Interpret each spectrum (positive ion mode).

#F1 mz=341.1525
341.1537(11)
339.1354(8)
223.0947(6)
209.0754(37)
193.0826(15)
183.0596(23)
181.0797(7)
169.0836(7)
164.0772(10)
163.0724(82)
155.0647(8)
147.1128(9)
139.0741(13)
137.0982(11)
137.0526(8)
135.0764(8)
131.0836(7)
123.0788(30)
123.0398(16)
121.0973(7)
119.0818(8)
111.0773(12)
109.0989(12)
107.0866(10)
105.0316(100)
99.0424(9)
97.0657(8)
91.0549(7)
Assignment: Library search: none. Formula: undetermined. Small ions: 107.0866 C8H11+, 97.0657 C6H9O+. It comes off at 434 s.

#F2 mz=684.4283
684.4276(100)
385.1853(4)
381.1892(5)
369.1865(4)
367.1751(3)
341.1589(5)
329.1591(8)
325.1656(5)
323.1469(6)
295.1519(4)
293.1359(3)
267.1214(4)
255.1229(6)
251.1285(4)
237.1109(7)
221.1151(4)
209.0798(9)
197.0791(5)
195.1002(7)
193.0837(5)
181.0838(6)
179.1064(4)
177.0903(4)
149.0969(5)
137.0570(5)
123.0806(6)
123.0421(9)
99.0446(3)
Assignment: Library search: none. Candidate ion formulas, none certain: C43H58NO6+ 0.10. It comes off at 624 s.

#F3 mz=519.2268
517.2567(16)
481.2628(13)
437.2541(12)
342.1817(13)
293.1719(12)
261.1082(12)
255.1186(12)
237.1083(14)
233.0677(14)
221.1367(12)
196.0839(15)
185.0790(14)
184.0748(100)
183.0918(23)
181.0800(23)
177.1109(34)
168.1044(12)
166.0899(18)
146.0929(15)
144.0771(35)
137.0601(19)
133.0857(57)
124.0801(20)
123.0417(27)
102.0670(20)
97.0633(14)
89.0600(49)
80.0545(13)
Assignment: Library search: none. Formula: undetermined. Small ions: 89.0600 C4H9O2+. Possible markers: 89.0600 (polyethylene glycol unit). It comes off at 322 s.

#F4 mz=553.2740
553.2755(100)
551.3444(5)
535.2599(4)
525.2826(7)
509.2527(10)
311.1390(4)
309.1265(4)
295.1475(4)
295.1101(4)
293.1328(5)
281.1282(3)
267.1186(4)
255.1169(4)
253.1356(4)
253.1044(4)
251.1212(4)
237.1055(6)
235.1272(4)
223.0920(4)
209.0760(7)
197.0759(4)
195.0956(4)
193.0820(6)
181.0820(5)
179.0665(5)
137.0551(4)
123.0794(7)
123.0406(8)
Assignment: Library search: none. Candidate ion formulas, none certain: C27H41N2O10+ 0.21. Neutral losses: H2O to 535.2599. It comes off at 452 s.

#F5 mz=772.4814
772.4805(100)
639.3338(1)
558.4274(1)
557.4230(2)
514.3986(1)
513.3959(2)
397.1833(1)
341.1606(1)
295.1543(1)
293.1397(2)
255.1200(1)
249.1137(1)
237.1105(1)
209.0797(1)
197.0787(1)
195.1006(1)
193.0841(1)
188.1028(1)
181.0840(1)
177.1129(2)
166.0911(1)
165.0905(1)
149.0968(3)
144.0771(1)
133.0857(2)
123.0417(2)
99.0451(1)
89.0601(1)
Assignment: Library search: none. Formula: undetermined. Small ions: 99.0451 C5H7O2+, 89.0601 C4H9O2+. Possible markers: 89.0601 (polyethylene glycol unit). It comes off at 619 s.

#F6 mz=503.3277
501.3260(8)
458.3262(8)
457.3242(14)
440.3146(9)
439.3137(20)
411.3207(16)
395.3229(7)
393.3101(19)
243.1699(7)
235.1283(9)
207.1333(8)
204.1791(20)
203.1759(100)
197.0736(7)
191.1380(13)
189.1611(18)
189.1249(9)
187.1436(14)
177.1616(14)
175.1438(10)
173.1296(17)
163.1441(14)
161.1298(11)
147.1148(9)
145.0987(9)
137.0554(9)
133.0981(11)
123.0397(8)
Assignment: Best ion formula, uncertain: C30H45O6+. What was isolated is the M+2 isotope of that ion. It comes off at 379 s.

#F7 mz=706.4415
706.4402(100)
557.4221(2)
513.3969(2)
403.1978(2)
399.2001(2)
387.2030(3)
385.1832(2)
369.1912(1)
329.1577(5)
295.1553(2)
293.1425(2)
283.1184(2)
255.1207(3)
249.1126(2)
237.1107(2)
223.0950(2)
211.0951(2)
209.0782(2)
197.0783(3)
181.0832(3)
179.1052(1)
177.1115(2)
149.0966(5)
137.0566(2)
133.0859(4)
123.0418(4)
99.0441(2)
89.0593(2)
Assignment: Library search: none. Formula: undetermined. Small ions: 89.0593 C4H9O2+. Possible markers: 89.0593 (polyethylene glycol unit). It comes off at 621 s.

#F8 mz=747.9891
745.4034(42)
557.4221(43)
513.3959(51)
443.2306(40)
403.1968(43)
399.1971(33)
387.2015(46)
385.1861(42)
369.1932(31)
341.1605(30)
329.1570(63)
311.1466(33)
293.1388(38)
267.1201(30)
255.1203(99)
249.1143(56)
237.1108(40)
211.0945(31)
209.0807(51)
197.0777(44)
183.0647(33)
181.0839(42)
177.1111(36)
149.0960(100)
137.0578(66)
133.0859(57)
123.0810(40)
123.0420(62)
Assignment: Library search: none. Formula: undetermined. It comes off at 621 s.

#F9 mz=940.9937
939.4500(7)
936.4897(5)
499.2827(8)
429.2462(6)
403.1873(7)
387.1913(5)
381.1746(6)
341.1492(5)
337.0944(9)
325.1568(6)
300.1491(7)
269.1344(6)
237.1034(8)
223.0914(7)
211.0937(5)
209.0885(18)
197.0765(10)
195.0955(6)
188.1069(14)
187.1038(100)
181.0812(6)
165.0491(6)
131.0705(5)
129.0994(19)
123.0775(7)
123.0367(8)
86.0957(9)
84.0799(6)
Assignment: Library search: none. Formula: undetermined. Small ions: 86.0957 C5H12N+, 84.0799 C5H10N+. It comes off at 387 s.

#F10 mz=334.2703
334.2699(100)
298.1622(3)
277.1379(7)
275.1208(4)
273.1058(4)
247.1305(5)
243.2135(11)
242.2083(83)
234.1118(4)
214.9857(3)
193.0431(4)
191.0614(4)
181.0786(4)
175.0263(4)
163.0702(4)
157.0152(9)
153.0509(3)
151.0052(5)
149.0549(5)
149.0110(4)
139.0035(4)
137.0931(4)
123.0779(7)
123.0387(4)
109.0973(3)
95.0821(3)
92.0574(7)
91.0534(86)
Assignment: Tentatively 16-pyridin-1-ium-1-ylhexadecanoic acid, O=C(O)CCCCCCCCCCCCCCC[n+]1ccccc1 or a related isomer (C21H36NO2, [M]+). A better scan would help confirm this. Confidence 0.59. It comes off at 314 s.
Fragment ions: m/z 334.2699 C21H36NO2+ precursor | m/z 242.2083 C14H28NO2+ | m/z 91.0534 C7H7+
Candidates for C21H36NO2 [M]+, with the chance of each: 16-pyridin-1-ium-1-ylhexadecanoic acid, O=C(O)CCCCCCCCCCCCCCC[n+]1ccccc1, p=0.59 | other, p=0.41

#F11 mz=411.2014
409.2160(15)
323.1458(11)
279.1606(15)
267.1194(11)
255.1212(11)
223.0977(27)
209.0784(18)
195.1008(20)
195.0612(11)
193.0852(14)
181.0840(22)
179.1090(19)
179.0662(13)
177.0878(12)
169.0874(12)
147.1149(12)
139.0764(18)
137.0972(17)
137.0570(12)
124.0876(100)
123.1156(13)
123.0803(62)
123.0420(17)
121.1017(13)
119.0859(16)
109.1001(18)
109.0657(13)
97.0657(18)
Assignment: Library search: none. Candidate ion formulas, none certain: C21H31O8+ 0.56. If right, neutral C21H30O8, [M+H]+. If C21H31O8+: main product ions: 323.1458 C17H23O6+, 279.1606 C16H23O4+, 267.1194 C14H19O5+, 223.0977 C12H15O4+, 193.0852 C11H13O3+, 147.1149 C11H15+, 139.0764 C8H11O2+, 137.0972 C9H13O+, 123.1156 C9H15+, 121.1017 C9H13+, 119.0859 C9H11+, 109.1001 C8H13+, 109.0657 C7H9O+, 97.0657 C6H9O+. Neutral losses: C5H8O4 to 279.1606. It comes off at 680 s.

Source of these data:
Organism: Homo sapiens
Instrument: maXis
Preparation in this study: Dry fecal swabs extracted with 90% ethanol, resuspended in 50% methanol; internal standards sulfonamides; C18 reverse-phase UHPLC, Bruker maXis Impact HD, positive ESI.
This injection: extract: 90% ethanol, resuspended in 50% methanol; material: feces (swab extract); method: C18 RP-UHPLC, positive ESI, Bruker maXis Impact HD
Study: feeding study
